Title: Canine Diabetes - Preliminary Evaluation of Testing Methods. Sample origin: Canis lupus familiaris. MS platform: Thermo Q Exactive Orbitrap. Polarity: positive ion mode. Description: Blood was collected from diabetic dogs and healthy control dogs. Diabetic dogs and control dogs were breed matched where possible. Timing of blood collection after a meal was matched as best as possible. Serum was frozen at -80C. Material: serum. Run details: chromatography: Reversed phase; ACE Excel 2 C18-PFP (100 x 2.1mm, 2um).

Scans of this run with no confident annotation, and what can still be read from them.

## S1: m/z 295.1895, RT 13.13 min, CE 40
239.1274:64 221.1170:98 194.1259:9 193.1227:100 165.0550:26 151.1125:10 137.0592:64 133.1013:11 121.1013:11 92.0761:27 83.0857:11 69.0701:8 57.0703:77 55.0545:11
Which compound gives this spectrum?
C17H27O4+; most likely C17H26O4 as [M+H]+. No structure assigned. Confidence 0.76.
Peaks: 55.0545 C4H7+; 57.0703 C4H9+; 69.0701 C5H9+; 83.0857 C6H11+; 121.1013 C9H13+; 133.1013 C10H13+; 137.0592 C8H9O2+; 151.1125 C10H15O+; 165.0550 C9H9O3+; 193.1227 C12H17O2+; 221.1170 C13H17O3+ (C4H10O lost); 239.1274 C13H19O4+ (C4H8 lost)

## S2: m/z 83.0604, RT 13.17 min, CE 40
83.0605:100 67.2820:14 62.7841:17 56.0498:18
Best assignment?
Composition C4H7N2+; not identified further. A better scan would help confirm this.

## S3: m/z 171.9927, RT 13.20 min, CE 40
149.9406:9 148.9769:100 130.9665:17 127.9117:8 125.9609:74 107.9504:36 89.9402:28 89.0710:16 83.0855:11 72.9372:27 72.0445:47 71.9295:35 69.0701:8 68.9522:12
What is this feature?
Probably not a sample metabolite as such: iron adduct ion, FeC4H8N2O2+. Confidence 0.90.

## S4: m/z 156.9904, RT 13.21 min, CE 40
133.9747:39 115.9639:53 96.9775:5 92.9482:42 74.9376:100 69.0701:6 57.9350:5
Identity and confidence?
Likely inorganic or metal-containing ion. Confidence 0.80.

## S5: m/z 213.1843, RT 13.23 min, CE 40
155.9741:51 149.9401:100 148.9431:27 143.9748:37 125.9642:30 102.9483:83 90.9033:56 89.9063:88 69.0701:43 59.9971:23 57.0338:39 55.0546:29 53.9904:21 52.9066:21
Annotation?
Likely inorganic or metal-containing ion. Confidence 0.80.

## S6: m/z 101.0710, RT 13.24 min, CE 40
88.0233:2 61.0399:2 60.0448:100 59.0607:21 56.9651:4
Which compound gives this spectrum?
Best ion formula, uncertain: C4H9N2O+. Confidence 0.88.
Peaks: 59.0607 C2H7N2+ (C2H2O lost); 60.0448 C2H6NO+ (C2H3N lost)

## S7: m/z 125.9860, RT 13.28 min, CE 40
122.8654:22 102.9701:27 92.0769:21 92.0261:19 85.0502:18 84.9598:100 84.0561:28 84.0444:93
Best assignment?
Likely inorganic or metal-containing ion. A better scan would help confirm this. Confidence 0.78.

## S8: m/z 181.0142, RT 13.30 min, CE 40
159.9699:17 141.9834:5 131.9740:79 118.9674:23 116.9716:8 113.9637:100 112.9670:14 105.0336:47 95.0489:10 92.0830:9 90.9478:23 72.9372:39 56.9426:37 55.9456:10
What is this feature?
Likely inorganic or metal-containing ion. Confidence 0.80. The spectrum may be mixed.

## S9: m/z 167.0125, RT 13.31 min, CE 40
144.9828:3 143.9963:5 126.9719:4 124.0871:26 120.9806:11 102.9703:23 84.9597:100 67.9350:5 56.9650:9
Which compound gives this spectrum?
Likely inorganic or metal-containing ion. Confidence 0.80.

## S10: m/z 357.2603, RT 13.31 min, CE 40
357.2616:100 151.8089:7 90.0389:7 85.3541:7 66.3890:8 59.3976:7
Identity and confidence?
Composition C18H38NaO5+; not identified further. This ion alone may not settle the call.

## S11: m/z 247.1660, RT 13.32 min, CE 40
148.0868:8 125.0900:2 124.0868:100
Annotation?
Best ion formula, uncertain: C12H19N6+. Confidence 0.74.
Peaks: 124.0868 C6H10N3+; 148.0868 C8H10N3+ (C4H9N3 lost)

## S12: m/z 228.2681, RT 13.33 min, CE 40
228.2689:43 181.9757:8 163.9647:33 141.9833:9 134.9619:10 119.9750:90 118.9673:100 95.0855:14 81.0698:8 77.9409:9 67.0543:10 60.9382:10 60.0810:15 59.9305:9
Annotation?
Best ion formula, uncertain: C15H34N+. Much of the strong signal is not assigned to this ion. The spectrum may be mixed.

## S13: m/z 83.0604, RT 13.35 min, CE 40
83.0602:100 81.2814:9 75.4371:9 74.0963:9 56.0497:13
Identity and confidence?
C4H7N2+; most likely C4H6N2 as [M+H]+. No structure assigned.

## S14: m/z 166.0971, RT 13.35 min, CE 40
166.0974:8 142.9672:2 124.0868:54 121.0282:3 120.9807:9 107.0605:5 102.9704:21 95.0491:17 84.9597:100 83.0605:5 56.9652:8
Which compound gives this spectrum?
Best ion formula, uncertain: C8H12N3O+. This spectrum alone may not be enough to confirm it. Much of the strong signal is not assigned to this ion.

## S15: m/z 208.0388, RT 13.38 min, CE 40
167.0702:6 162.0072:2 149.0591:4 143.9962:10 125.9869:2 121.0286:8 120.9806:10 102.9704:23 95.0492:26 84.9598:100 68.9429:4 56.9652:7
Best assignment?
Likely inorganic or metal-containing ion. Confidence 0.80.

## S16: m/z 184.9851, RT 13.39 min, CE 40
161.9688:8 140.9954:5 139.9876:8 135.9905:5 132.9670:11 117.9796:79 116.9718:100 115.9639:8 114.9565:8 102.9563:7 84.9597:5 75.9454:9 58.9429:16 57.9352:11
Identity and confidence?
Likely inorganic or metal-containing ion. Confidence 0.80.

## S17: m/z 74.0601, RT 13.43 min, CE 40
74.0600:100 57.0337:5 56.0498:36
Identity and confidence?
C3H8NO+; most likely C3H7NO as [M+H]+. No structure assigned. Confidence 0.95.
Ranked candidates for C3H7NO [M+H]+: Aminoacetone, CC(=O)CN, p=0.27; Acetone oxime, CC(C)=NO, p=0.06; N-Methylacetamide, CNC(C)=O, p=0.03; 3-Aminopropanal, NCCC=O, p=0.03; something else, p=0.61
Peaks: 56.0498 C3H6N+ (H2O lost); 57.0337 C3H5O+ (NH3 lost); 74.0600 C3H8NO+ (precursor)

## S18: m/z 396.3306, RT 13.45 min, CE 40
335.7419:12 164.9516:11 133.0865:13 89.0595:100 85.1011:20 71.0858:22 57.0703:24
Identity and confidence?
[M+NH4]+ of C20H42O6; a weak lead is 2-[2-[2-[2-(2-decoxyethoxy)ethoxy]ethoxy]ethoxy]ethanol, CCCCCCCCCCOCCOCCOCCOCCOCCO or something close to it. Likely class: Organooxygen compounds. Confidence 0.62.
Ranked candidates for C20H42O6 [M+NH4]+: 2-[2-[2-[2-(2-decoxyethoxy)ethoxy]ethoxy]ethoxy]ethanol, CCCCCCCCCCOCCOCCOCCOCCOCCO, p=0.62; something else, p=0.38
Peaks: 57.0703 C4H9+; 71.0858 C5H11+; 85.1011 C6H13+; 89.0595 C4H9O2+; 133.0865 C6H13O3+

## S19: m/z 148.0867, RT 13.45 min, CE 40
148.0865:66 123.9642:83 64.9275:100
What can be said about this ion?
Likely inorganic or metal-containing ion. A better scan would help confirm this. Confidence 0.78.

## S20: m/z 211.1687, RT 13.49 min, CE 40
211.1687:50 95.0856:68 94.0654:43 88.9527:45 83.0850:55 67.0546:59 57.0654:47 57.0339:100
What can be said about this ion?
C13H23O2+; most likely C13H22O2 as [M+H]+. No structure assigned. Confidence 0.70.
Ranked candidates for C13H22O2 [M+H]+: 1,5-Dimethyl-1-vinylhex-4-enyl propionate, C=CC(C)(CCC=C(C)C)OC(=O)CC, p=0.29; Bornyl propanoate, CCC(=O)OC1CC2CCC1(C)C2(C)C, p=0.08; [(1E,3E)-3,7-dimethylocta-1,3-dienyl] propanoate, CCC(=O)OC=CC(C)=CCCC(C)C, p=0.05; something else, p=0.58
Peaks: 57.0339 C3H5O+; 67.0546 C5H7+; 83.0850 C6H11+; 95.0856 C7H11+; 211.1687 C13H23O2+ (precursor)

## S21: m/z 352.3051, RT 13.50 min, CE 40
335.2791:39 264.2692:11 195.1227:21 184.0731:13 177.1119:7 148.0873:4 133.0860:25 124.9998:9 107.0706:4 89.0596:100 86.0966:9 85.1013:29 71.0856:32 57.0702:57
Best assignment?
[M+NH4]+ of C18H38O5; a weak lead is 2-[2-[2-(2-decoxyethoxy)ethoxy]ethoxy]ethanol, CCCCCCCCCCOCCOCCOCCOCCO or something close to it. Likely class: Organooxygen compounds. Confidence 0.56.
Ranked candidates for C18H38O5 [M+NH4]+: 2-[2-[2-(2-decoxyethoxy)ethoxy]ethoxy]ethanol, CCCCCCCCCCOCCOCCOCCOCCO, p=0.56; 2-[2-[2-[2-(8-methylnonoxy)ethoxy]ethoxy]ethoxy]ethanol, CC(C)CCCCCCCOCCOCCOCCOCCO, p=0.08; something else, p=0.36
Peaks: 57.0702 C4H9+; 71.0856 C5H11+; 85.1013 C6H13+; 107.0706 C4H11O3+; 195.1227 C8H19O5+; 335.2791 C18H39O5+ (NH3 lost)

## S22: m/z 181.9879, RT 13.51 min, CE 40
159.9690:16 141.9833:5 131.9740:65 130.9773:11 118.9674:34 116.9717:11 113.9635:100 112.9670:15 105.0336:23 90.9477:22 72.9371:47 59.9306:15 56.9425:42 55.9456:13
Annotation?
Likely inorganic or metal-containing ion. Confidence 0.80.

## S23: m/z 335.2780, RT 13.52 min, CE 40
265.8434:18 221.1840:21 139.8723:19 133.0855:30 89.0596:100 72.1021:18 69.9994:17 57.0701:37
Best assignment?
[M+H]+ of C18H38O5; a weak lead is 2-[2-[2-(2-decoxyethoxy)ethoxy]ethoxy]ethanol, CCCCCCCCCCOCCOCCOCCOCCO or something close to it. Likely class: Organooxygen compounds. Confidence 0.60.
Ranked candidates for C18H38O5 [M+H]+: 2-[2-[2-(2-decoxyethoxy)ethoxy]ethoxy]ethanol, CCCCCCCCCCOCCOCCOCCOCCO, p=0.60; 1-[2-[2-[2-(2-butoxyethoxy)ethoxy]ethoxy]ethoxy]hexane, CCCCCCOCCOCCOCCOCCOCCCC, p=0.05; something else, p=0.35
Peaks: 57.0701 C4H9+

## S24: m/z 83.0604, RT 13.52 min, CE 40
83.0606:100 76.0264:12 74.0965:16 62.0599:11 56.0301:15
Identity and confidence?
Best ion formula, uncertain: C4H7N2+.

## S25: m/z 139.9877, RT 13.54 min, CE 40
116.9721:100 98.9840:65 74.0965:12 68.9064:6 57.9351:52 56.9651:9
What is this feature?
Likely inorganic or metal-containing ion. Confidence 0.80.

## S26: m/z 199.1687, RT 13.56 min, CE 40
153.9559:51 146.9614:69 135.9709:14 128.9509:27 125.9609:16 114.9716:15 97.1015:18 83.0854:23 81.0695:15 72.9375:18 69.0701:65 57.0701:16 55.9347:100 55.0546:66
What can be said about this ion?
Composition C12H23O2+; not identified further. Much of the strong signal is not assigned to this ion.

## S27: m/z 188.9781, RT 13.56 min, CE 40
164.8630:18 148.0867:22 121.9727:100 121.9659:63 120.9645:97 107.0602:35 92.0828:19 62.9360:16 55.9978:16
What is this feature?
Likely inorganic or metal-containing ion. Confidence 0.80.

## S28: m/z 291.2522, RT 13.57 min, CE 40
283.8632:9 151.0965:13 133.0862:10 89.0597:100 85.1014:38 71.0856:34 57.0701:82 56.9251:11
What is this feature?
Likely 2-[2-(2-decoxyethoxy)ethoxy]ethanol, CCCCCCCCCCOCCOCCOCCO or a close isomer (C16H34O4, [M+H]+). Likely class: Organooxygen compounds. Confidence 0.72.
Ranked candidates for C16H34O4 [M+H]+: 2-[2-(2-decoxyethoxy)ethoxy]ethanol, CCCCCCCCCCOCCOCCOCCO, p=0.72; something else, p=0.28
Peaks: 57.0701 C4H9+; 71.0856 C5H11+; 85.1014 C6H13+; 151.0965 C6H15O4+

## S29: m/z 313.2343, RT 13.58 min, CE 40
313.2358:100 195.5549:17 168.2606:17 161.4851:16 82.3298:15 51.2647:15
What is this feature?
Composition C16H34NaO4+; not identified further. This ion alone may not settle the call.
